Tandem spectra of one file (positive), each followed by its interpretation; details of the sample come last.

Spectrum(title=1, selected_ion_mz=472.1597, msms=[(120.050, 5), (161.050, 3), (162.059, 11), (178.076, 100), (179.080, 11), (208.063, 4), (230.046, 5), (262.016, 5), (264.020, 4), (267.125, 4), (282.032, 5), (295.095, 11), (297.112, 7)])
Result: Tentatively 10-Formyldihydrofolate, Nc1nc2c(c(=O)[nH]1)N=C(CN(C=O)c1ccc(C(=O)NC(CCC(=O)O)C(=O)O)cc1)CN2 (C20H21N7O7, [M+H]+). Estimated probability 0.52. Observed at 2.7 min.
Candidates for C20H21N7O7 [M+H]+, with the chance of each: 10-Formyldihydrofolate, Nc1nc2c(c(=O)[nH]1)N=C(CN(C=O)c1ccc(C(=O)NC(CCC(=O)O)C(=O)O)cc1)CN2: 0.52; Nc1nc2c(c(=O)[nH]1)N=C(CNc1ccc(C(=O)NC(CCC(=O)OC=O)C(=O)O)cc1)CN2: 0.05; something else: 0.43

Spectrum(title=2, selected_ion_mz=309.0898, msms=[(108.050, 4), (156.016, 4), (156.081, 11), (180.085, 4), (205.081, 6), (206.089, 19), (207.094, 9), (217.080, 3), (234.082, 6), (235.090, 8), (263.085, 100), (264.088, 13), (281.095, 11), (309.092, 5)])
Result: Likely Flazin, O=C(O)c1cc2c([nH]c3ccccc32)c(-c2ccc(CO)o2)n1 (C17H12N2O4, [M+H]+). Class: Harmala alkaloids. Estimated probability 0.80. Observed at 4.3 min.
Candidates for C17H12N2O4 [M+H]+, with the chance of each: Flazin, O=C(O)c1cc2c([nH]c3ccccc32)c(-c2ccc(CO)o2)n1: 0.80; something else: 0.20
Assigned peaks: 156.081 C11H10N+; 235.090 C15H11N2O+; 263.085 C16H11N2O2+; 281.095 C16H13N2O3+; 309.092 precursor

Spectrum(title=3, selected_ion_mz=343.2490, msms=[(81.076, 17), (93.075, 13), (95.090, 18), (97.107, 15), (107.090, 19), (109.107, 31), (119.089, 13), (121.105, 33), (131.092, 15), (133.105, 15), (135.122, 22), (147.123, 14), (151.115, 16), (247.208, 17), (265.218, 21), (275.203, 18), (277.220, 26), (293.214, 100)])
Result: Composition C19H35O5+; not identified further. Much of the strong signal is not assigned to this ion. Observed at 6.4 min.

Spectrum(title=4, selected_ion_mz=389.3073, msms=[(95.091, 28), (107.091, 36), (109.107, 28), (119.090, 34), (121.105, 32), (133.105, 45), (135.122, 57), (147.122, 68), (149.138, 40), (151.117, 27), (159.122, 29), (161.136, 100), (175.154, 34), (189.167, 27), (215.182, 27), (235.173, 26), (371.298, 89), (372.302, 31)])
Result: Composition C25H41O3+; not identified further. A better scan would help confirm this. Much of the strong signal is not assigned to this ion. Observed at 6.5 min.

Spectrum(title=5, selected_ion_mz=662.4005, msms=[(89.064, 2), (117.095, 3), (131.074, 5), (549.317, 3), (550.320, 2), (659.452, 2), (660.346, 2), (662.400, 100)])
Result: Likely Enniatin B, CC(C)C1OC(=O)C(C(C)C)N(C)C(=O)C(C(C)C)OC(=O)C(C(C)C)N(C)C(=O)C(C(C)C)OC(=O)C(C(C)C)N(C)C1=O or a close isomer (C33H57N3O9, [M+Na]+). Class: Peptidomimetics. A better scan would help confirm this. Estimated probability 0.76. Observed at 7.6 min.
Candidates for C33H57N3O9 [M+Na]+, with the chance of each: Enniatin B, CC(C)C1OC(=O)C(C(C)C)N(C)C(=O)C(C(C)C)OC(=O)C(C(C)C)N(C)C(=O)C(C(C)C)OC(=O)C(C(C)C)N(C)C1=O: 0.24; Cordycecin A, CC(C)CC1NC(=O)C(C(C)C)OC(=O)C(CC(C)C)NC(=O)C(C(C)C)OC(=O)C(CC(C)C)NC(=O)C(C(C)C)OC1=O: 0.03; something else: 0.73

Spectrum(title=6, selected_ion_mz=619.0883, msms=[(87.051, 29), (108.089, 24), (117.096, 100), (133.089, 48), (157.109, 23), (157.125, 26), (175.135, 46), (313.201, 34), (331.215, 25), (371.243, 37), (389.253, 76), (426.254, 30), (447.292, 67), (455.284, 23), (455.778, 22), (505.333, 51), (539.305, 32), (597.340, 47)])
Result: Low-mass fragments fit 157.125 C9H17O2+. Observed at 8.6 min.

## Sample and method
Organism or sample type: Mus musculus
Instrument: impact
Study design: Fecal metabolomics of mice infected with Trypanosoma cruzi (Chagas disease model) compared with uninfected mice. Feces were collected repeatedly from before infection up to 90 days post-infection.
Treatment: Trypanosoma cruzi infection (CL+Luc)
Extract: 50% methanol
Latitude and longitude as deposited: 32.84 N, 117.26 W
Time: day 64 post-infection
Health: Chagas disease (infected)
Material: feces
Method: LC-MS C18 positive ESI, maXis Impact
Infection phase: post
Keywords: Chagas, fecal, Trypanosoma cruzi
Accession: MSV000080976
